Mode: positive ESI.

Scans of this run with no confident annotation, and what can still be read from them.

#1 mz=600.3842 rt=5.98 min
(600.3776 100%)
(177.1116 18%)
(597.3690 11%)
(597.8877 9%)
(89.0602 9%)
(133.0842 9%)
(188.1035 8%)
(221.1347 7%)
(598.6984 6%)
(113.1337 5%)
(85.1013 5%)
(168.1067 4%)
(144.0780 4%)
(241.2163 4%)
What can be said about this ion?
By mass alone: 85.1013 C6H13+. No confident formula. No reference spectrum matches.

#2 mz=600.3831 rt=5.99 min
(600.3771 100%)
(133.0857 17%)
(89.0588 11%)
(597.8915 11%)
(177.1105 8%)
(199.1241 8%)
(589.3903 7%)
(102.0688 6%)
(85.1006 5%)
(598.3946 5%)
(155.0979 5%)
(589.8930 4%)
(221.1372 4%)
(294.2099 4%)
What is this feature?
By mass alone: 133.0857 C6H13O3+, 89.0588 C4H9O2+, 85.1006 C6H13+. Possible markers: 133.0857 (polyethylene glycol unit), 89.0588 (polyethylene glycol unit). No confident formula. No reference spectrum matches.

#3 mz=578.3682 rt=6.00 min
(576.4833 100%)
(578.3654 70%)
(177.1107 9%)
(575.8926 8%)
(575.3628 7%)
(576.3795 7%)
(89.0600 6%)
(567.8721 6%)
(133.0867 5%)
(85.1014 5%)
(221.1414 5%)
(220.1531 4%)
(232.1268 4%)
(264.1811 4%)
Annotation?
Ion formula probably C32H52NO8+. Another ion of the same compound would help confirm this.

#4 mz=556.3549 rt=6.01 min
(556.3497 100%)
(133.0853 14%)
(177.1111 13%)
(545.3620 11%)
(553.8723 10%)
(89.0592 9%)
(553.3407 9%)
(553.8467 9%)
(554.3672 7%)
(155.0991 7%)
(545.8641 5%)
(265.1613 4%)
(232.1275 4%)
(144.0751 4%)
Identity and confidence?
By mass alone: 133.0853 C6H13O3+, 89.0592 C4H9O2+. Possible markers: 133.0853 (polyethylene glycol unit), 89.0592 (polyethylene glycol unit). No confident formula. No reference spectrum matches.

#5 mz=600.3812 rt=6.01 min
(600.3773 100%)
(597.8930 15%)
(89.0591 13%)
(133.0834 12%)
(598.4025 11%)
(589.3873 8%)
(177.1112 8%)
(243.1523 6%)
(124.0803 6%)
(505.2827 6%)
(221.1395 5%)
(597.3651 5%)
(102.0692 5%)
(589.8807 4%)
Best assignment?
By mass alone: 89.0591 C4H9O2+. Possible markers: 89.0591 (polyethylene glycol unit). No confident formula. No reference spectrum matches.

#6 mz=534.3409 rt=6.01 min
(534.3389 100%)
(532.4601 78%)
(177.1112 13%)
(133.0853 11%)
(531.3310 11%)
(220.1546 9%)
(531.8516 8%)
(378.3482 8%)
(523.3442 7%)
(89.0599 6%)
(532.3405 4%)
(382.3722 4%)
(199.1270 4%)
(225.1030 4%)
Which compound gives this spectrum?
By mass alone: 133.0853 C6H13O3+, 89.0599 C4H9O2+. No confident formula. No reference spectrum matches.

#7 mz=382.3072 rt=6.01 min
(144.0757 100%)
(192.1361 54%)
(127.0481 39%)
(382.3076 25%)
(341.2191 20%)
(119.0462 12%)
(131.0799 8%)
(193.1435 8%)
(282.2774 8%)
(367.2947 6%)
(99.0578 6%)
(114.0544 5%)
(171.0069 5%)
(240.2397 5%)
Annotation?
Ion formula probably C21H40N3O3+. This scan alone may not settle the call.

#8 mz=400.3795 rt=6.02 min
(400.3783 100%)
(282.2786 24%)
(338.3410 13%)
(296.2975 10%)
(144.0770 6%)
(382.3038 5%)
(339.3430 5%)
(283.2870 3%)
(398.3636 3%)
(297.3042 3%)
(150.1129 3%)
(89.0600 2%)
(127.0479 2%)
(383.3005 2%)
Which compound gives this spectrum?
Ion formula probably C24H50NO3+. Confidence 0.84.
Peak assignments: 400.3783 = C24H50NO3+ precursor | 338.3410 = C22H44NO+ (loss of C2H6O2) | 282.2786 = C18H36NO+

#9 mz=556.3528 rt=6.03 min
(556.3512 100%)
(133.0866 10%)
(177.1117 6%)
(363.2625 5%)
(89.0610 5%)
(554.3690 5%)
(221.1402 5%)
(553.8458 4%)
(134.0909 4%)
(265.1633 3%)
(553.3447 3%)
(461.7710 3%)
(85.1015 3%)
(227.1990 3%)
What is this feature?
By mass alone: 85.1015 C6H13+. No confident formula. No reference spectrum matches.

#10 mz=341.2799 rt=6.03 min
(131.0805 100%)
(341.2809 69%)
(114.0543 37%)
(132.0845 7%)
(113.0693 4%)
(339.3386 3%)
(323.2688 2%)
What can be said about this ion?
Ranked ion formulas (unconfirmed): C19H37N2O3+ 0.94. The first would be C19H36N2O3 as [M+H]+. Under C19H37N2O3+: peaks explained: 131.0805 C5H11N2O2+, 114.0543 C5H8NO2+. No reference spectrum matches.

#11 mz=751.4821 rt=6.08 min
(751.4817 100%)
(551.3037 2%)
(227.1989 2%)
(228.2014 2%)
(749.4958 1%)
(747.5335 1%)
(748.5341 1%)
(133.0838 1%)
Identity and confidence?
Ion formula probably C36H72NaO14+.

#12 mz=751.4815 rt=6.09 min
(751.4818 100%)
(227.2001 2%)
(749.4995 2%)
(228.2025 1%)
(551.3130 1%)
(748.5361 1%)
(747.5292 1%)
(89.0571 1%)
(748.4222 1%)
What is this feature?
[M+Na]+ of C36H72O14; a weak lead is CCCCCCCCCCCC(=O)OCCOCCOCCOCCOCCOCCOCCOCCOCCOCCOCCOCCO or something close to it.

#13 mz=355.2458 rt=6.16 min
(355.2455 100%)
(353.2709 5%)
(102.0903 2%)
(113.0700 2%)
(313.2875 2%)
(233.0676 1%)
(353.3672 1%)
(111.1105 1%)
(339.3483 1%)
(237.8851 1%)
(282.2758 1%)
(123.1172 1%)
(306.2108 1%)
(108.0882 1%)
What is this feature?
By mass alone: 113.0700 C5H9N2O+. No confident formula. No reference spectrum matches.

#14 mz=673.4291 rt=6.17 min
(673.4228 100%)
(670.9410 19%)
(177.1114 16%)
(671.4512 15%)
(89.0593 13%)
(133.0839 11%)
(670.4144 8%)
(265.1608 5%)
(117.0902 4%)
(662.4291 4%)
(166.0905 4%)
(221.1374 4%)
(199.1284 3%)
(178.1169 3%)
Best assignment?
By mass alone: 117.0902 C6H13O2+, 89.0593 C4H9O2+. Possible markers: 89.0593 (polyethylene glycol unit). No confident formula. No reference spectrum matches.

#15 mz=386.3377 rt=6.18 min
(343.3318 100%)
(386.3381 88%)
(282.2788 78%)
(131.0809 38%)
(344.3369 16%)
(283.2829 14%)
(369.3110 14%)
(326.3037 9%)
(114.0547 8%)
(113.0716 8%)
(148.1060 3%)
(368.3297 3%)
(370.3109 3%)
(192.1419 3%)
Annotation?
By mass alone: 131.0809 C5H11N2O2+, 114.0547 C5H8NO2+. No confident formula. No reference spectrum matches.

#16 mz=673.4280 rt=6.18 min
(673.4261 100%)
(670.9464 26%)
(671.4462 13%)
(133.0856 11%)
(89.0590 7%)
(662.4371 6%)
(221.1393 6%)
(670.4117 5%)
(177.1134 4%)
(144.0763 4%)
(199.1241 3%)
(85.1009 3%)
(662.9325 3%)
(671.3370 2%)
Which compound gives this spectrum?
By mass alone: 133.0856 C6H13O3+, 89.0590 C4H9O2+, 85.1009 C6H13+. Possible markers: 133.0856 (polyethylene glycol unit), 89.0590 (polyethylene glycol unit). No confident formula. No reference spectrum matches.

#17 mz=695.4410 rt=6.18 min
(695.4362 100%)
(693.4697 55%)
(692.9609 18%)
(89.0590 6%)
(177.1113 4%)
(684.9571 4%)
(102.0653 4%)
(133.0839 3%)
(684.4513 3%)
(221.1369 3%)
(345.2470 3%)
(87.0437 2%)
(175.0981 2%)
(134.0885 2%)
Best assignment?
By mass alone: 102.0653 C3H8N3O+, 89.0590 C4H9O2+. No confident formula. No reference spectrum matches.

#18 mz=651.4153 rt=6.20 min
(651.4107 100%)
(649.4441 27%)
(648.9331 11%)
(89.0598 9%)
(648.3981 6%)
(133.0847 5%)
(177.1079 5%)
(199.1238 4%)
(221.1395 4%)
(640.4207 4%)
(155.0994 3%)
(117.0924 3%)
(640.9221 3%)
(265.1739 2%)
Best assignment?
By mass alone: 89.0598 C4H9O2+. Possible markers: 89.0598 (polyethylene glycol unit). No confident formula. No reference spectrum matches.

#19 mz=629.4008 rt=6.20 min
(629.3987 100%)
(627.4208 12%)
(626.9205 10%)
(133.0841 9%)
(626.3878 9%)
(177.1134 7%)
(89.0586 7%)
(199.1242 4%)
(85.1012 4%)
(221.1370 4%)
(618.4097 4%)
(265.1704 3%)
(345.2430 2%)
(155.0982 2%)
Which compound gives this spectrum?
By mass alone: 89.0586 C4H9O2+, 85.1012 C6H13+. Possible markers: 89.0586 (polyethylene glycol unit). No confident formula. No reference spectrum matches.

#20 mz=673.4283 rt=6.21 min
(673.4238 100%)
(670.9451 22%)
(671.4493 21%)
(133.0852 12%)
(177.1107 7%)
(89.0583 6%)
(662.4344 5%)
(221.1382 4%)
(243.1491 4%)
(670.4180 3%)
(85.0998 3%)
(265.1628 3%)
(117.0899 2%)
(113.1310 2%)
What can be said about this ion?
By mass alone: 133.0852 C6H13O3+. Possible markers: 133.0852 (polyethylene glycol unit). No confident formula. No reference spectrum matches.

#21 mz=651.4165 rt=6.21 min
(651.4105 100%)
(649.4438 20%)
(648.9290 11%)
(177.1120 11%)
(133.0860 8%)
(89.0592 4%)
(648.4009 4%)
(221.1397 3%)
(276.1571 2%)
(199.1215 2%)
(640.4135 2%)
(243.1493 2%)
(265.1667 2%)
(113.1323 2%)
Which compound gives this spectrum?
By mass alone: 113.1323 C8H17+, 89.0592 C4H9O2+. Possible markers: 89.0592 (polyethylene glycol unit). No confident formula. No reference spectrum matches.

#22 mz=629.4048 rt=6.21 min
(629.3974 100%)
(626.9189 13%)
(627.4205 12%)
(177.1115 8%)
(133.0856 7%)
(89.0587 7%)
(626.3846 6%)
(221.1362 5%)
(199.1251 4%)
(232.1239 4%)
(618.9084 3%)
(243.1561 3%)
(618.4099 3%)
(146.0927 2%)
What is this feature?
By mass alone: 133.0856 C6H13O3+, 89.0587 C4H9O2+. Possible markers: 133.0856 (polyethylene glycol unit), 89.0587 (polyethylene glycol unit). No confident formula. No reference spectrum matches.

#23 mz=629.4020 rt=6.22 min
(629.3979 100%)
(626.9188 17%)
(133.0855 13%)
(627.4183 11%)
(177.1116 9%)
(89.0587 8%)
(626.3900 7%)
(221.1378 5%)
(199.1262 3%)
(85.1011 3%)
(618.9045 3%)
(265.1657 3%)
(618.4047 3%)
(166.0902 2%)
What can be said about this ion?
By mass alone: 133.0855 C6H13O3+, 89.0587 C4H9O2+, 85.1011 C6H13+. Possible markers: 133.0855 (polyethylene glycol unit), 89.0587 (polyethylene glycol unit). No confident formula. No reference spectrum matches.

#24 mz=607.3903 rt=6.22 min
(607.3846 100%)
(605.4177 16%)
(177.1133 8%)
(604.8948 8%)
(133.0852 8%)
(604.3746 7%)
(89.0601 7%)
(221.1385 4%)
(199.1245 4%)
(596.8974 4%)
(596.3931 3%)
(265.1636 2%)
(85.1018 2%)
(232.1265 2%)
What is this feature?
By mass alone: 133.0852 C6H13O3+. Possible markers: 133.0852 (polyethylene glycol unit). No confident formula. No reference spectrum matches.

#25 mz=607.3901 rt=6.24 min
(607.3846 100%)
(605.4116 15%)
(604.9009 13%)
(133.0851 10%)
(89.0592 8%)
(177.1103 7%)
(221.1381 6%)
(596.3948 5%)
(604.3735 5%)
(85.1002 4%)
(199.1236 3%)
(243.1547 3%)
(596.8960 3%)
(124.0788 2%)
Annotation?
By mass alone: 133.0851 C6H13O3+, 89.0592 C4H9O2+, 85.1002 C6H13+. Possible markers: 133.0851 (polyethylene glycol unit), 89.0592 (polyethylene glycol unit). No confident formula. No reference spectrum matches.

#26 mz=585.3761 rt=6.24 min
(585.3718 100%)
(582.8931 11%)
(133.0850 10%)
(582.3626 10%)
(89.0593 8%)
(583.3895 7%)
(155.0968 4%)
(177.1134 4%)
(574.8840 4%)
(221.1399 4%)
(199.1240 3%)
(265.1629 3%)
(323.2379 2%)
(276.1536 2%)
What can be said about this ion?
Ion formula probably C33H54NaO7+. This scan alone may not settle the call.

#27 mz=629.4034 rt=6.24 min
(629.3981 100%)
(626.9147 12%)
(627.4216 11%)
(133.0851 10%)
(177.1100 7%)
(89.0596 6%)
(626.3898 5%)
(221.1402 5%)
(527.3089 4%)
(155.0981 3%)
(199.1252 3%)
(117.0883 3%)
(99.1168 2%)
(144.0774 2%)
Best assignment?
By mass alone: 133.0851 C6H13O3+, 99.1168 C7H15+, 89.0596 C4H9O2+. Possible markers: 133.0851 (polyethylene glycol unit), 89.0596 (polyethylene glycol unit). No confident formula. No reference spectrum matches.

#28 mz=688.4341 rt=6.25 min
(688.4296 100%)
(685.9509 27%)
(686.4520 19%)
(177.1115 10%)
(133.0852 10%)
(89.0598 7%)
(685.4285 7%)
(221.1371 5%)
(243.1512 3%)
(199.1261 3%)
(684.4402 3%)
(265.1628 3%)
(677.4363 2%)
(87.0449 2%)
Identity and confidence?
By mass alone: 133.0852 C6H13O3+, 89.0598 C4H9O2+. Possible markers: 133.0852 (polyethylene glycol unit), 89.0598 (polyethylene glycol unit). No confident formula. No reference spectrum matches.

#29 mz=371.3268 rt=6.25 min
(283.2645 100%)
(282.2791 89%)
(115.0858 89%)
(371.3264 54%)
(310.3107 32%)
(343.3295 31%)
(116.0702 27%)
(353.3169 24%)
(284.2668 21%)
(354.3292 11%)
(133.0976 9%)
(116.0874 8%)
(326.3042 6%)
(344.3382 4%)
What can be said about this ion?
Ion formula probably C21H43N2O3+. This scan alone may not settle the call.
